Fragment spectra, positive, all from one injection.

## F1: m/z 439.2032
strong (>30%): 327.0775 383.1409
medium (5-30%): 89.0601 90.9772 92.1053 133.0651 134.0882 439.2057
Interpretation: Neutral losses: C4H8 to 383.1409. Fragments with one fitting formula: 89.0601 C4H9O2+. Elutes at 4.8 min.

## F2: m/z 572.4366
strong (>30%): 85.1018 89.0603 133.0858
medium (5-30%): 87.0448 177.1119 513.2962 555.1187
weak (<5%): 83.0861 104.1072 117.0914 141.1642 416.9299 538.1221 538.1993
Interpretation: Tentatively CCCCCCCCCCOCCOCCOCCOCCOCCOCCOCCOCCOCCO or a related isomer (C28H58O10, [M+NH4]+). Confidence 0.52. Elutes at 4.9 min.
Ranked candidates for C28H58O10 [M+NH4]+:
- 0.32 CCCCCCCCCCOCCOCCOCCOCCOCCOCCOCCOCCOCCO
- 0.04 CC(C)CCCCCCCOCCOCCOCCOCCOCCOCCOCCOCCOCCO
- 0.64 not listed
Peaks:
- 177.1119 C8H17O4+
- 133.0858 C6H13O3+
- 117.0914 C6H13O2+
- 89.0603 C4H9O2+
- 87.0448 C4H7O2+
- 85.1018 C6H13+
- 83.0861 C6H11+

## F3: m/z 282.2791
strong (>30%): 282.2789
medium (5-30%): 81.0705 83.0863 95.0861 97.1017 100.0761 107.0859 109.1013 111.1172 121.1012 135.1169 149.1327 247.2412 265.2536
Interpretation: A weak lead: FA 18:1 amide, C18H35NO, [M+H]+. Confidence 0.51. Elutes at 4.9 min.
Peaks:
- 282.2789 C18H36NO+ precursor
- 265.2536 C18H33O+ (loss of NH3)
- 149.1327 C11H17+ (loss of C7H19NO)
- 135.1169 C10H15+ (loss of C8H21NO)
- 121.1012 C9H13+ (loss of C9H23NO)
- 111.1172 C8H15+ (loss of C10H21NO)
- 109.1013 C8H13+ (loss of C10H23NO)
- 107.0859 C8H11+ (loss of C10H25NO)
- 100.0761 C5H10NO+ (loss of C13H26)
- 97.1017 C7H13+ (loss of C11H23NO)
- 95.0861 C7H11+ (loss of C11H25NO)
- 83.0863 C6H11+ (loss of C12H25NO)
- 81.0705 C6H9+

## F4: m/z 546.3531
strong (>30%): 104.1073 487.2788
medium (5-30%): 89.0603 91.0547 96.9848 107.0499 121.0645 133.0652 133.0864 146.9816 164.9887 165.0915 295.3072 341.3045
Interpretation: A weak lead: LPC 18:0, C26H54NO7P, [M+Na]+. Confidence 0.68. Elutes at 4.9 min.
Peaks:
- 165.0915 C10H13O2+
- 146.9816 C2H5NaO4P+
- 133.0652 C9H9O+
- 121.0645 C8H9O+
- 107.0499 C7H7O+
- 104.1073 C5H14NO+
- 91.0547 C7H7+

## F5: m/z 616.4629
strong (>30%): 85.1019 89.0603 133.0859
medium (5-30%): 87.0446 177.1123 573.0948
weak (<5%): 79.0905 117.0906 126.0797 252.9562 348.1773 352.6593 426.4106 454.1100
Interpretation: Tentatively CCCCCCCCCCOCCOCCOCCOCCOCCOCCOCCOCCOCCOCCO or a related isomer (C30H62O11, [M+NH4]+). Likely class: Organooxygen compounds. Confidence 0.52. Elutes at 4.9 min.
Ranked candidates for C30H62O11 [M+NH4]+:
- 0.36 CCCCCCCCCCOCCOCCOCCOCCOCCOCCOCCOCCOCCOCCO
- 0.64 not listed
Peaks:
- 177.1123 C8H17O4+
- 133.0859 C6H13O3+
- 117.0906 C6H13O2+
- 89.0603 C4H9O2+
- 87.0446 C4H7O2+
- 85.1019 C6H13+

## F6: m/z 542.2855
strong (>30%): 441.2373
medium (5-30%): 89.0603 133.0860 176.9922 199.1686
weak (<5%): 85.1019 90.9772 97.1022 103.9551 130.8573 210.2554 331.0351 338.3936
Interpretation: Fragments with one fitting formula: 133.0860 C6H13O3+, 89.0603 C4H9O2+. Elutes at 4.9 min.

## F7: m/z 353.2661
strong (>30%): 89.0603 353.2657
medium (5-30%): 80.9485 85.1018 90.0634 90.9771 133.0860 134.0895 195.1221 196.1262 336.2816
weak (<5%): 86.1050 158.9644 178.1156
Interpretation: Fragments with one fitting formula: 133.0860 C6H13O3+, 89.0603 C4H9O2+, 85.1018 C6H13+. Often a marker: 133.0860 (polyethylene glycol unit), 89.0603 (polyethylene glycol unit); isomers are possible. Elutes at 5.0 min.

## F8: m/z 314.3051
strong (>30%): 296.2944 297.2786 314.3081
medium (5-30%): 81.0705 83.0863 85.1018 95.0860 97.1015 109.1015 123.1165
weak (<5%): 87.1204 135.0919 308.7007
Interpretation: Composition C19H40NO2+; not identified further. Elutes at 5.0 min.

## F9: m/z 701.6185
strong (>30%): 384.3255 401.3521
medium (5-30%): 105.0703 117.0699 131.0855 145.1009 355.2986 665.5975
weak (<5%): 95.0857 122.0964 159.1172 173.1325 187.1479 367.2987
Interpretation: Best ion formula, uncertain: C44H81N2O4+. Confidence 0.67. Elutes at 5.0 min.
Ranked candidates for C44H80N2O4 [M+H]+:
- 0.33 CCCCCCC(O)CCCCCCCCCCC(=O)NCc1cccc(CNC(=O)CCCCCCCCCCC(O)CCCCCC)c1
- 0.67 not listed
Peaks:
- 145.1009 C11H13+
- 131.0855 C10H11+
- 117.0699 C9H9+
- 105.0703 C8H9+

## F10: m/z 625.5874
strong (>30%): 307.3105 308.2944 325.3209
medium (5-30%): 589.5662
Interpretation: Composition C38H77N2O4+; not identified further. Elutes at 5.0 min.

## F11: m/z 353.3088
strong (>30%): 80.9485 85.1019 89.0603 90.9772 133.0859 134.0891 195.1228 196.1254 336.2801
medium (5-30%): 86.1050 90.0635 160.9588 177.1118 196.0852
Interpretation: Fragments with one fitting formula: 89.0603 C4H9O2+, 85.1019 C6H13+. Often a marker: 89.0603 (polyethylene glycol unit); isomers are possible. Elutes at 5.1 min.

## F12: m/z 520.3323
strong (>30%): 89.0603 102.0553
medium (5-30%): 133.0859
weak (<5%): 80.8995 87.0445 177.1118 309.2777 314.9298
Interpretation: Best ion formula, uncertain: C22H50NO12+. Confidence 0.85. Elutes at 5.1 min.
Peaks:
- 177.1118 C8H17O4+
- 133.0859 C6H13O3+
- 89.0603 C4H9O2+

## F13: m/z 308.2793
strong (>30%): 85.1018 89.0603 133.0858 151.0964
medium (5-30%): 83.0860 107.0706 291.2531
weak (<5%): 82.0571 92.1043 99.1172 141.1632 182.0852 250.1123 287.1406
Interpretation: Tentatively 2-[2-(2-decoxyethoxy)ethoxy]ethanol, CCCCCCCCCCOCCOCCOCCO or a related isomer (C16H34O4, [M+NH4]+). Confidence 0.52. Elutes at 5.2 min.
Ranked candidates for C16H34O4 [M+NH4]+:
- 0.44 2-[2-(2-decoxyethoxy)ethoxy]ethanol, CCCCCCCCCCOCCOCCOCCO
- 0.11 2-[2-[2-(8-methylnonoxy)ethoxy]ethoxy]ethanol, CC(C)CCCCCCCOCCOCCOCCO
- 0.45 not listed
Peaks:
- 151.0964 C6H15O4+ (loss of C10H23N)
- 107.0706 C4H11O3+
- 85.1018 C6H13+
- 83.0860 C6H11+

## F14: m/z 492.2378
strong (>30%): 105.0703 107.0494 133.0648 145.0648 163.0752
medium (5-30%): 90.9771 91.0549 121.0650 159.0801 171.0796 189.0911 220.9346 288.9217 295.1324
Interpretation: Likely formula C29H30O6 ([M+NH4]+, ion C29H34NO6+). Confidence 0.98. Elutes at 5.2 min.
Ranked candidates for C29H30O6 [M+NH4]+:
- 0.09 c1ccc(OCC2CO2)c(Cc2cccc(Cc3ccccc3OCC3CO3)c2OCC2CO2)c1
- 0.06 CC(c1ccc(OCC2CO2)cc1)(c1ccc(OCC2CO2)cc1)c1ccc(OCC2CO2)cc1
- 0.04 c1cc(OCC2CO2)ccc1Cc1ccc(Cc2ccc(OCC3CO3)cc2)c(OCC2CO2)c1
- 0.81 not listed
Peaks:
- 189.0911 C12H13O2+
- 163.0752 C10H11O2+
- 159.0801 C11H11O+
- 145.0648 C10H9O+
- 133.0648 C9H9O+
- 121.0650 C8H9O+
- 107.0494 C7H7O+
- 105.0703 C8H9+
- 91.0549 C7H7+

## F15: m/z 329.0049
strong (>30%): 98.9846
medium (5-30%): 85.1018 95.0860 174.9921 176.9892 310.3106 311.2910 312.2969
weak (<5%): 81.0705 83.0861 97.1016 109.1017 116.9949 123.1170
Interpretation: Fragments with one fitting formula: 95.0860 C7H11+, 85.1018 C6H13+. Elutes at 5.3 min.

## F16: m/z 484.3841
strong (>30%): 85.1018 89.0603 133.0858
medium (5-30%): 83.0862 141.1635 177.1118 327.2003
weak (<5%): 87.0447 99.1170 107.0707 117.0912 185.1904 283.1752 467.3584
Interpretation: Tentatively CCCCCCCCCCOCCOCCOCCOCCOCCOCCOCCO or a related isomer (C24H50O8, [M+NH4]+). Confidence 0.54. Elutes at 5.3 min.
Ranked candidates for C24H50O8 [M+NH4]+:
- 0.54 CCCCCCCCCCOCCOCCOCCOCCOCCOCCOCCO
- 0.46 not listed
Peaks:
- 467.3584 C24H51O8+ (loss of NH3)
- 177.1118 C8H17O4+
- 141.1635 C10H21+
- 133.0858 C6H13O3+
- 89.0603 C4H9O2+
- 85.1018 C6H13+
- 83.0862 C6H11+

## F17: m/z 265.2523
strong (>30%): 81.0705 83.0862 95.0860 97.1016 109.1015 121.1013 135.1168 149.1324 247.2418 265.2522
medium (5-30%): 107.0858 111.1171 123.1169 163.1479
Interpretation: Composition C18H33O+; not identified further. Possibly formed in the source. Confidence 1.00. Elutes at 5.4 min.
Peaks:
- 265.2522 C18H33O+ precursor
- 163.1479 C12H19+ (loss of C6H14O)
- 149.1324 C11H17+ (loss of C7H16O)
- 135.1168 C10H15+ (loss of C8H18O)
- 123.1169 C9H15+ (loss of C9H18O)
- 121.1013 C9H13+ (loss of C9H20O)
- 111.1171 C8H15+ (loss of C10H18O)
- 109.1015 C8H13+ (loss of C10H20O)
- 107.0858 C8H11+ (loss of C10H22O)
- 97.1016 C7H13+ (loss of C11H20O)
- 95.0860 C7H11+ (loss of C11H22O)
- 83.0862 C6H11+ (loss of C12H22O)
- 81.0705 C6H9+ (loss of C12H24O)

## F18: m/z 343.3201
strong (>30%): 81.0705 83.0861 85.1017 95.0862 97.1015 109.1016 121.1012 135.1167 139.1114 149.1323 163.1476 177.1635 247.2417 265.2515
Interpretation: Likely formula C21H42O3 ([M+H]+, ion C21H43O3+). Confidence 0.99. Elutes at 5.4 min.
Peaks:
- 177.1635 C13H21+ (loss of C8H22O3)
- 149.1323 C11H17+ (loss of C10H26O3)
- 139.1114 C9H15O+
- 135.1167 C10H15+
- 121.1012 C9H13+
- 109.1016 C8H13+
- 97.1015 C7H13+
- 95.0862 C7H11+
- 85.1017 C6H13+
- 83.0861 C6H11+
- 81.0705 C6H9+

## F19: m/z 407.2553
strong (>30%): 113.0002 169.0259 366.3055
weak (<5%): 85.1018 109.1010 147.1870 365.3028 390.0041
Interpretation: Likely formula C20H39O6P ([M+H]+, ion C20H40O6P+). Confidence 0.78. Elutes at 5.5 min.
Ranked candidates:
- 0.16 CCCCCCCCCCCCCCCC(=O)OCC1COP(=O)(OC)O1 as [M+H]+ (in silico)
- 0.09 CCCCCCCCCCCCCCCC(=O)OCC(O)COP(=O)(O)OC as [M+H-H2O]+
- 0.75 not listed
Peaks:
- 169.0259 C4H10O5P+
- 113.0002 CH6O4P+

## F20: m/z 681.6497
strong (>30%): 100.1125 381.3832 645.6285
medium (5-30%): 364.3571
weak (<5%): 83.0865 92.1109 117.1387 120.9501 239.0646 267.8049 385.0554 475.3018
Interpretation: Composition C42H85N2O4+; not identified further. Elutes at 5.5 min.

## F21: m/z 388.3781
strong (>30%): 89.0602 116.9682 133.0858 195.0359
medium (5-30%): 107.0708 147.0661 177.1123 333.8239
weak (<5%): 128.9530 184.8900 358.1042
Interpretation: Fragments with one fitting formula: 147.0661 C6H11O4+, 107.0708 C4H11O3+, 89.0602 C4H9O2+. Often a marker: 89.0602 (polyethylene glycol unit); isomers are possible. Elutes at 5.5 min.

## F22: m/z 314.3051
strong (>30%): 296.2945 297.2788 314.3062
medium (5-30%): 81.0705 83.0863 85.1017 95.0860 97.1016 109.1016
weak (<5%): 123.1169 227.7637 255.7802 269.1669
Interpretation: Composition C19H40NO2+; not identified further. Elutes at 5.5 min.

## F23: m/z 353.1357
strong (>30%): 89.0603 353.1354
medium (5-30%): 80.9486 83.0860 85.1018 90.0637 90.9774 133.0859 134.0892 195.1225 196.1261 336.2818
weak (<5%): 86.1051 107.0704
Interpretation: Fragments with one fitting formula: 133.0859 C6H13O3+, 107.0704 C4H11O3+, 89.0603 C4H9O2+, 85.1018 C6H13+, 83.0860 C6H11+. Often a marker: 133.0859 (polyethylene glycol unit), 89.0603 (polyethylene glycol unit); isomers are possible. Elutes at 5.5 min.

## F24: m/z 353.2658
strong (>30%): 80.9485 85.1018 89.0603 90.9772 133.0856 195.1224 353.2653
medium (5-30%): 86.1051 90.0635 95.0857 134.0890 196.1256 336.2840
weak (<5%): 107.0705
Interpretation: Fragments with one fitting formula: 95.0857 C7H11+, 89.0603 C4H9O2+, 85.1018 C6H13+. Often a marker: 89.0603 (polyethylene glycol unit); isomers are possible. Elutes at 5.6 min.

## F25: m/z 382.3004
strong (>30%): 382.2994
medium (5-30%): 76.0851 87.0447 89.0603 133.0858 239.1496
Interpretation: Fragments with one fitting formula: 89.0603 C4H9O2+, 87.0447 C4H7O2+. Often a marker: 89.0603 (polyethylene glycol unit); isomers are possible. Elutes at 5.6 min.

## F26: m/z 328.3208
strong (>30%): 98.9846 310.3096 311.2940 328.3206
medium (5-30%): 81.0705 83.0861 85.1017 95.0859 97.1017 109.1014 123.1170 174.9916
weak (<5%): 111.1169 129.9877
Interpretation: Composition C20H42NO2+; not identified further. Elutes at 5.6 min.

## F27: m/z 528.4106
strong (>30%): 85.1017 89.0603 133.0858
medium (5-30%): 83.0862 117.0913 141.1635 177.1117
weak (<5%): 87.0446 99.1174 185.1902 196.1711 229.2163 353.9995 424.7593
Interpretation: Tentatively CCCCCCCCCCOCCOCCOCCOCCOCCOCCOCCOCCO or a related isomer (C26H54O9, [M+NH4]+). Confidence 0.52. Elutes at 5.6 min.
Ranked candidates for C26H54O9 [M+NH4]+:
- 0.47 CCCCCCCCCCOCCOCCOCCOCCOCCOCCOCCOCCO
- 0.08 CC(C)CCCCCCCOCCOCCOCCOCCOCCOCCOCCOCCO
- 0.04 CCCCCC(CCC)COCCOCCOCCOCCOCCOCCOCCOCCO
- 0.41 not listed
Peaks:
- 141.1635 C10H21+
- 133.0858 C6H13O3+
- 117.0913 C6H13O2+
- 89.0603 C4H9O2+
- 85.1017 C6H13+
- 83.0862 C6H11+

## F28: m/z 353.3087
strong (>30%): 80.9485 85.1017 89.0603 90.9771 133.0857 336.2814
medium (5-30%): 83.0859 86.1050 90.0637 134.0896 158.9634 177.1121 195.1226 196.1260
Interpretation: Fragments with one fitting formula: 89.0603 C4H9O2+, 85.1017 C6H13+, 83.0859 C6H11+. Often a marker: 89.0603 (polyethylene glycol unit); isomers are possible. Elutes at 5.7 min.

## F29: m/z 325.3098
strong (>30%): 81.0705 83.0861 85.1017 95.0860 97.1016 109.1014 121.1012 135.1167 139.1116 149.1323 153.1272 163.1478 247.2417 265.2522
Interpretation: Composition C21H41O2+; not identified further. Confidence 1.00. Elutes at 5.7 min.
Peaks:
- 163.1478 C12H19+ (loss of C9H22O2)
- 153.1272 C10H17O+ (loss of C11H24O)
- 149.1323 C11H17+ (loss of C10H24O2)
- 139.1116 C9H15O+ (loss of C12H26O)
- 135.1167 C10H15+ (loss of C11H26O2)
- 121.1012 C9H13+
- 109.1014 C8H13+
- 97.1016 C7H13+
- 95.0860 C7H11+
- 85.1017 C6H13+
- 83.0861 C6H11+
- 81.0705 C6H9+

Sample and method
Organism or sample type: Homo sapiens
Acquired on: Exactive (Thermo Scientific)
Preparation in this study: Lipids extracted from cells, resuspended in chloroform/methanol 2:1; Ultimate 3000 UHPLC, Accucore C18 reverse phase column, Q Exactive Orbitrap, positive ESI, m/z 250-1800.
Extract: chloroform/methanol
Treatment: untreated control
Material: hepatoma cells
Strain: HepG2
Study: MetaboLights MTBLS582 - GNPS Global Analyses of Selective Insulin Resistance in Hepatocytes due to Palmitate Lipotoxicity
Keywords: Homo sapiens
MassIVE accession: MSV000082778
